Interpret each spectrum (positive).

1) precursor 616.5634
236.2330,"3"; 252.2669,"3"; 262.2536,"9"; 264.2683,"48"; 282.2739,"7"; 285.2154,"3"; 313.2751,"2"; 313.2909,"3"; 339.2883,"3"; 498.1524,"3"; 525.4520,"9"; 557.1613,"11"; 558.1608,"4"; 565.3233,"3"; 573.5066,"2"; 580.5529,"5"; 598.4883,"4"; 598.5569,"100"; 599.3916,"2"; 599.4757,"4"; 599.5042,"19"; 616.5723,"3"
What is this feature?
Ion C40H74NO3+, likely [M+H]+ of C40H73NO3; structure open. Likely class: Sphingolipids. tR 7.3 min.
Peak assignments: 262.2536: C18H32N+ | 264.2683: C18H34N+ | 598.5569: C40H72NO2+ | 616.5723: C40H74NO3+ precursor

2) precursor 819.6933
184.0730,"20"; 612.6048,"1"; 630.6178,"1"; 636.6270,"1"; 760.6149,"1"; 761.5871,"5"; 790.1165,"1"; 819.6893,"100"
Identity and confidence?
Best ion formula, uncertain: C46H96N2O7P+. tR 7.8 min.
Peak assignments: 184.0730: C5H15NO4P+ | 636.6270: C41H82NO3+ | 819.6893: C46H96N2O7P+ precursor

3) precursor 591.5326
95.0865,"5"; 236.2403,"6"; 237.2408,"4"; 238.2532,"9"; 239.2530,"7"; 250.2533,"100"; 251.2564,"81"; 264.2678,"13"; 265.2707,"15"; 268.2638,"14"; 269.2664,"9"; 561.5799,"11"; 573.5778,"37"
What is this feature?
Best ion formula, uncertain: C38H71O4+. Another ion of the same compound would help confirm this. tR 8.2 min.

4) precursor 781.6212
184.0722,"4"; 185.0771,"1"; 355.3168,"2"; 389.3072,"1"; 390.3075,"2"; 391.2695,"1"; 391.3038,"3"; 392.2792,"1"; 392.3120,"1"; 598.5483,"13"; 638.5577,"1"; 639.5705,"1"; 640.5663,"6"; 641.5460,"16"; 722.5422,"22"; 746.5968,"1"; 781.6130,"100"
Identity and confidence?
Likely the lipid SM 38:1;O2 (C43H87N2O6P, [M+Na]+). tR 7.2 min.
Peak assignments: 392.3120: C22H43NNaO3+ | 722.5422: C40H78NNaO6P+ | 781.6130: C43H87N2NaO6P+ precursor

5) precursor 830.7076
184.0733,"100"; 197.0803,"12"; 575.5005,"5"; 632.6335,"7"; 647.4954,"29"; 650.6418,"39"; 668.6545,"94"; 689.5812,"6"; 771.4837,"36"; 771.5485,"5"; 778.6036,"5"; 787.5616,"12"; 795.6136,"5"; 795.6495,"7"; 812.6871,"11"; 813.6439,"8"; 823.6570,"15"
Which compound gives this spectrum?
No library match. No formula scored well. Precursor loses C6H10O5 to 668.6545, C6H12O6 to 650.6418. tR 8.2 min.

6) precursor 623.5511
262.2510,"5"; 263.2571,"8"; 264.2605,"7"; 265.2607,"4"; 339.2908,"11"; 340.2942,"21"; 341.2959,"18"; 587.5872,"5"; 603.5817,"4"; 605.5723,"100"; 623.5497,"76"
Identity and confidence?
Best ion formula, uncertain: C39H73O5+. The selected precursor is its M+2 isotope peak. tR 8.1 min.

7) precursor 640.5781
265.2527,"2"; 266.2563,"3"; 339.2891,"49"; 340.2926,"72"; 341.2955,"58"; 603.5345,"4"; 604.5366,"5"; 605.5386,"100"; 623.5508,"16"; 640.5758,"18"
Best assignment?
The ion is C39H76NO5+. Likely class: Glycerolipids. The selected precursor is its M+2 isotope peak. tR 8.0 min.

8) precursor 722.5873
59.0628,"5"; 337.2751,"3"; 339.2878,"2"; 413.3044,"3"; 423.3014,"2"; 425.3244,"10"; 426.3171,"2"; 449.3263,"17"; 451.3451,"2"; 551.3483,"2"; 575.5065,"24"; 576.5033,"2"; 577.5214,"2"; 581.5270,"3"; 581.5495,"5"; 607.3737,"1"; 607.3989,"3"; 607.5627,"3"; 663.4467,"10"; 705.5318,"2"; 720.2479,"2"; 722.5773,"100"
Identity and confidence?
Best ion formula, uncertain: C43H80NO7+. A better scan would help confirm this. tR 7.7 min.
Peak assignments: 337.2751: C21H37O3+ | 339.2878: C21H39O3+ | 425.3244: C25H45O5+ | 449.3263: C27H45O5+ | 451.3451: C27H47O5+ | 576.5033: C36H66NO4+ | 577.5214: C37H69O4+ | 581.5270: C40H69O2+ | 581.5495: C37H73O4+ | 607.5627: C39H75O4+

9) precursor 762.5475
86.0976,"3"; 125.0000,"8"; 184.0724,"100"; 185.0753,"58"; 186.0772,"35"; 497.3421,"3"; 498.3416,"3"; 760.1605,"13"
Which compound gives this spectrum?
Best ion formula, uncertain: C44H77NO7P+. Likely class: Glycerophospholipids. tR 6.7 min.
Peak assignments: 125.0000: C2H6O4P+ | 184.0724: C5H15NO4P+ | 186.0772: C8H12NO4+

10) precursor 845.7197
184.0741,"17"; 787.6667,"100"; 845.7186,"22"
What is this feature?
Best ion formula, uncertain: C48H97N2O9+. Another ion of the same compound would help confirm this. tR 7.8 min.
Peak assignments: 184.0741: C9H12O4+• | 787.6667: C46H91O9+ | 845.7186: C48H97N2O9+ precursor

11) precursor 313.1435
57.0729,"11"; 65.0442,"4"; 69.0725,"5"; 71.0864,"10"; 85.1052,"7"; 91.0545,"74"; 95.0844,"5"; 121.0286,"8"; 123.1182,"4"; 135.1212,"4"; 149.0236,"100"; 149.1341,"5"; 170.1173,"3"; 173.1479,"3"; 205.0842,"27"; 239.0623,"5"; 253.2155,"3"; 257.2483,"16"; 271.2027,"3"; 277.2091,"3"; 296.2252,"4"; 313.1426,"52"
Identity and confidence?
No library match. No formula scored well. By mass alone: 91.0545 C7H7+, 71.0864 C5H11+. Commonly read as 91.0545 (benzyl or tropylium), though other structures fit. tR 8.4 min.

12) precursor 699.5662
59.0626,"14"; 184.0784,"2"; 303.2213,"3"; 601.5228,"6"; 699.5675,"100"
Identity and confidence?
Best ion formula, uncertain: C43H75N2O5+. Another ion of the same compound would help confirm this. tR 7.3 min.

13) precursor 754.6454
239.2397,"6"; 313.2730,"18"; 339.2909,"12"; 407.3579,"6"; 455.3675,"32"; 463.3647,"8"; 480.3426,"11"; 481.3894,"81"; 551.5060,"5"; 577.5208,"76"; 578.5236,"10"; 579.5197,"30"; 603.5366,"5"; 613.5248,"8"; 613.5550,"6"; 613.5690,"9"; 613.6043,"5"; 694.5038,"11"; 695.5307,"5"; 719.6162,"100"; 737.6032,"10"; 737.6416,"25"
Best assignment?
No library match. Ranked ion formulas (unconfirmed): C45H89NO5P+ (83% of fragment height). tR 8.1 min.

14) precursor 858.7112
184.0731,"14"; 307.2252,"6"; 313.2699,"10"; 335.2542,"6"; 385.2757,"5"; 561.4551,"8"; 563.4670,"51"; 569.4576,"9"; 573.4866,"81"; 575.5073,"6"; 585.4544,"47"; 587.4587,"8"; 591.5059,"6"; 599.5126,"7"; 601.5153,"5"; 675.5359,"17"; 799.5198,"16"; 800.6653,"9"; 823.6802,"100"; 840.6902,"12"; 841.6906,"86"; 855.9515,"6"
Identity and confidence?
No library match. No formula scored well. Precursor loses NH3 to 841.6906, H2O + NH3 to 823.6802. tR 8.4 min.

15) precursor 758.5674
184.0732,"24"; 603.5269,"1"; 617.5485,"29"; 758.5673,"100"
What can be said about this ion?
Best ion formula, uncertain: C42H81NO8P+. Likely class: Glycerophospholipids. A better scan would help confirm this. tR 7.2 min.
Peak assignments: 184.0732: C5H15NO4P+ | 617.5485: C40H73O4+ | 758.5673: C42H81NO8P+ precursor

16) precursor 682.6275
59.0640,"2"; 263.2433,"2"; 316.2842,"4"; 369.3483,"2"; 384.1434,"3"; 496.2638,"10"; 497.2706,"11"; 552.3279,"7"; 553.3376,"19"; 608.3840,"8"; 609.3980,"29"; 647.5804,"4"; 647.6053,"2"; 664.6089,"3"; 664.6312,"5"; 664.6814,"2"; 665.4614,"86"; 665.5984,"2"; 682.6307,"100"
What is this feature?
Best ion formula, uncertain: C42H84NO5+. tR 8.3 min.

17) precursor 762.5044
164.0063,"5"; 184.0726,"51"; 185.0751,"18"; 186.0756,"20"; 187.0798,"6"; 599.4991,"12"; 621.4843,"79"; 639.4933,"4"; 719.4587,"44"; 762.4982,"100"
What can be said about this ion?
Best ion formula, uncertain: C41H74NNaO8P+. Likely class: Glycerophospholipids. tR 6.4 min.
Peak assignments: 186.0756: C8H12NO4+ | 621.4843: C39H66NaO4+ | 719.4587: C39H69NaO8P+ | 762.4982: C41H74NNaO8P+ precursor

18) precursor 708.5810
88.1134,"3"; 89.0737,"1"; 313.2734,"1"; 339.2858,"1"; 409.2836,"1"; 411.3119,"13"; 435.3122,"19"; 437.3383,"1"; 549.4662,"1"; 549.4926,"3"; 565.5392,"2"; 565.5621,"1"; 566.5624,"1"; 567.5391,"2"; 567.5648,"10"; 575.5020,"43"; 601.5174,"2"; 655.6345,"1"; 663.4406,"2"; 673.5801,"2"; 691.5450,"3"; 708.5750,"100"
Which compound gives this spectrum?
Ion C42H78NO7+, likely [M+NH4]+ of C42H74O7; structure open. Likely class: Glycerolipids. tR 7.7 min.
Peak assignments: 411.3119: C24H43O5+ | 435.3122: C26H43O5+ | 575.5020: C37H67O4+ | 708.5750: C42H78NO7+ precursor

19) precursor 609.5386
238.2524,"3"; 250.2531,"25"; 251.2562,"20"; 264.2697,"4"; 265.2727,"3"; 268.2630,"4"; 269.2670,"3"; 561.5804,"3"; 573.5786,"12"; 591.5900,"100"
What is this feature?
Best ion formula, uncertain: C38H73O5+. Some main peaks are unassigned, so the spectrum may be mixed. tR 8.2 min.

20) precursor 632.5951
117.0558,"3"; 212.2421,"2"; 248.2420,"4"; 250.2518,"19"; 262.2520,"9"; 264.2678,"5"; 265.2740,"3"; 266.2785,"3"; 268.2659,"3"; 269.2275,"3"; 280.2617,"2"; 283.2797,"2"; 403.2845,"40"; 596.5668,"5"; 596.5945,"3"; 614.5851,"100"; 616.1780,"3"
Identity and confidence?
Ion C41H78NO3+, likely [M+H]+ of C41H77NO3; structure open. Likely class: Sphingolipids. tR 7.9 min.
Peak assignments: 250.2518: C17H32N+ | 262.2520: C18H32N+ | 264.2678: C18H34N+ | 614.5851: C41H76NO2+

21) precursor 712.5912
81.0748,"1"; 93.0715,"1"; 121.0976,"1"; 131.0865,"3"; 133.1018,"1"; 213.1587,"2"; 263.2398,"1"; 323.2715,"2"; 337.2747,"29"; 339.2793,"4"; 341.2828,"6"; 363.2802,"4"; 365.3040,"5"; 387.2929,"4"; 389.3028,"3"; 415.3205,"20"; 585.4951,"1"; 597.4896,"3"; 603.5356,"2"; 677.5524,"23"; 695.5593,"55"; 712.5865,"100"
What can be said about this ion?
Best ion formula, uncertain: C45H78NO5+. tR 7.7 min.
Peak assignments: 131.0865: C10H11+ | 337.2747: C21H37O3+ | 341.2828: C24H37O+ | 365.3040: C23H41O3+ | 389.3028: C25H41O3+ | 415.3205: C27H43O3+ | 597.4896: C39H65O4+ | 677.5524: C45H73O4+ | 695.5593: C45H75O5+ | 712.5865: C45H78NO5+ precursor

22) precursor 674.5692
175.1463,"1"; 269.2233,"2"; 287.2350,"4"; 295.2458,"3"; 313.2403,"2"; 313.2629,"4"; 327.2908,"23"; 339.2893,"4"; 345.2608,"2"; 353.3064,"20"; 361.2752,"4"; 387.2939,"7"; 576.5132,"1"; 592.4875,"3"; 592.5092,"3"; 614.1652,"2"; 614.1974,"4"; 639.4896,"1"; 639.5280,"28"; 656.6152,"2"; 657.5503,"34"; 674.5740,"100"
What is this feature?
Best ion formula, uncertain: C42H76NO5+. tR 7.9 min.
Peak assignments: 287.2350: C20H31O+ | 327.2908: C20H39O3+ | 339.2893: C21H39O3+ | 353.3064: C22H41O3+ | 361.2752: C23H37O3+ | 576.5132: C40H66NO+ | 592.4875: C40H64O3+• | 592.5092: C40H66NO2+ | 657.5503: C42H73O5+ | 674.5740: C42H76NO5+ precursor

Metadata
Organism: Mus musculus
Material: liver
Genotype: knockout
Medium: high fat diet for 10 weeks
Method: QTOF positive mode
Title: Metabolomics Workbench ST000683 - GNPS - Untargeted Lipidomics for hepatic lipid profile wild type versus knockout
